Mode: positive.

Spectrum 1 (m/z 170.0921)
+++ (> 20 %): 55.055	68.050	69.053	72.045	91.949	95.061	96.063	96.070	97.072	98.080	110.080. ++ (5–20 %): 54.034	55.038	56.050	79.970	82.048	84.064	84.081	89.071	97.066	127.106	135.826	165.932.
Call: Likely formula C7H11N3O2 ([M+H]+, ion C7H12N3O2+). Much of the strong signal is not assigned to this ion. tR 16.6 min. CE 53.

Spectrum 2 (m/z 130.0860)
+++ (> 20 %): 57.070 [C4H9+]	60.056	70.065 [C4H8N+]	71.049 [C4H7O+]	84.081 [C5H10N+]. ++ (5–20 %): 56.050 [C3H6N+]	64.904	74.097 [C4H12N+]	130.089.
Call: Likely formula C6H11NO2 ([M+H]+, ion C6H12NO2+). (p = 0.83) The spectrum may be mixed. tR 16.6 min. CE 53.
Structure candidates for C6H11NO2 [M+H]+, most likely first: 4-Acetamidobutanal, CC(=O)NCCCC=O 0.13; Pipecolic acid, O=C(O)C1CCCCN1 0.04; something else 0.83

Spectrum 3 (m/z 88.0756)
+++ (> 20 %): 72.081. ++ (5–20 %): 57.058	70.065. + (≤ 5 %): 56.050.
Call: Likely formula C4H9NO ([M+H]+, ion C4H10NO+). tR 16.5 min. CE 53.

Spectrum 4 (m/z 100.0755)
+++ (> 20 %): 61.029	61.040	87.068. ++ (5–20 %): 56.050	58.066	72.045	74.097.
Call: Composition C5H10NO+; not identified further. Much of the strong signal is not assigned to this ion. tR 17.3 min. CE 53.

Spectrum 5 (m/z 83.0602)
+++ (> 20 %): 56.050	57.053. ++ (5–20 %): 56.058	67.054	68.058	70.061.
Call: Composition C4H7N2+; not identified further. May be an in-source fragment. Much of the strong signal is not assigned to this ion. tR 16.9 min. CE 53.

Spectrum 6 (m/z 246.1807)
+++ (> 20 %): 58.066 [C3H8N+]	59.069	84.081 [C5H10N+]	100.076 [C5H10NO+]	101.080	117.103 [C5H13N2O+]	118.106. ++ (5–20 %): 54.926	59.074	60.081 [C3H10N+]	85.084	102.116.
Call: Ion formula probably C11H24N3O3+. (p = 0.70). tR 17.1 min. CE 53.
Structure candidates for C11H24N3O3 [M]+, most likely first: C[N+](C)(C)CC(=O)NCCCCC(N)C(=O)O 0.41; C[N+](C)(C)CC(=O)NC(CCCCN)C(=O)O (in silico) 0.05; something else 0.54

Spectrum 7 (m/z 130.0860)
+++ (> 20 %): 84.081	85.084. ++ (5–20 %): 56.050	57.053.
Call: Composition C6H12NO2+; not identified further. Much of the strong signal is not assigned to this ion. tR 16.9 min. CE 53.

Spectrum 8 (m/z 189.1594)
+++ (> 20 %): 60.081 [C3H10N+]	84.081 [C5H10N+]	85.084. ++ (5–20 %): 56.050 [C3H6N+]	57.053	61.084	67.055 [C5H7+]	68.058	130.087 [C6H12NO2+]	131.090.
Call: Composition C9H21N2O2+; not identified further. Likely class: Carboxylic acids and derivatives. (p = 1.00). tR 17.2 min. CE 53.

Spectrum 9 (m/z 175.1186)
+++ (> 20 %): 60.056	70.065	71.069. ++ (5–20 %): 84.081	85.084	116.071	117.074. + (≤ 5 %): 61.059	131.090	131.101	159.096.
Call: Composition C6H15N4O2+; not identified further. Much of the strong signal is not assigned to this ion. tR 16.4 min. CE 53.

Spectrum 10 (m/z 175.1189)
+++ (> 20 %): 70.065 [C4H8N+]	71.069. ++ (5–20 %): 56.050 [C3H6N+]	58.066 [C3H8N+]	60.056	60.081 [C3H10N+]	72.072	102.092 [C5H12NO+]	118.075. + (≤ 5 %): 59.073	72.066	72.081	160.097.
Call: Tentatively Arginine, NC(N)=NCCCC(N)C(=O)O (C6H14N4O2, [M+H]+). (p = 0.54). tR 16.5 min. CE 53.
Structure candidates for C6H14N4O2 [M+H]+, most likely first: Arginine, NC(N)=NCCCC(N)C(=O)O 0.54; something else 0.46

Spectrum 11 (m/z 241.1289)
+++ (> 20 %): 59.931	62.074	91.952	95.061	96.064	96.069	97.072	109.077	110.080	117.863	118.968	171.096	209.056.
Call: Composition C10H17N4O3+; not identified further. tR 17.2 min. CE 53.

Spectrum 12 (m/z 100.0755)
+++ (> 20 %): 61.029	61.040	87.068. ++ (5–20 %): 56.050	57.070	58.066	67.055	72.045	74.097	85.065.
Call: Composition C5H10NO+; not identified further. Much of the strong signal is not assigned to this ion. tR 17.0 min. CE 53.

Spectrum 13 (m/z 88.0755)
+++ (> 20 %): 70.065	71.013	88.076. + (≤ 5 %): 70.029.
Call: Likely formula C4H9NO ([M+H]+, ion C4H10NO+). tR 16.9 min. CE 53.

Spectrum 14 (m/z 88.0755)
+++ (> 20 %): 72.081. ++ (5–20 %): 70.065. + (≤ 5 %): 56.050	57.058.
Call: Likely formula C4H9NO ([M+H]+, ion C4H10NO+). tR 16.4 min. CE 53.

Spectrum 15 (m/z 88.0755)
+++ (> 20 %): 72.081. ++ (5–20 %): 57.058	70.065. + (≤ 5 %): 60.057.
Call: Likely formula C4H9NO ([M+H]+, ion C4H10NO+). tR 16.8 min. CE 53.

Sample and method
Organism: Rattus norvegicus
Instrument: Thermo Q Exactive Orbitrap
Time: 3 weeks treatment
Treatment: vehicle (saline)
Material: serum
Health: chronic social isolation (depression model)
This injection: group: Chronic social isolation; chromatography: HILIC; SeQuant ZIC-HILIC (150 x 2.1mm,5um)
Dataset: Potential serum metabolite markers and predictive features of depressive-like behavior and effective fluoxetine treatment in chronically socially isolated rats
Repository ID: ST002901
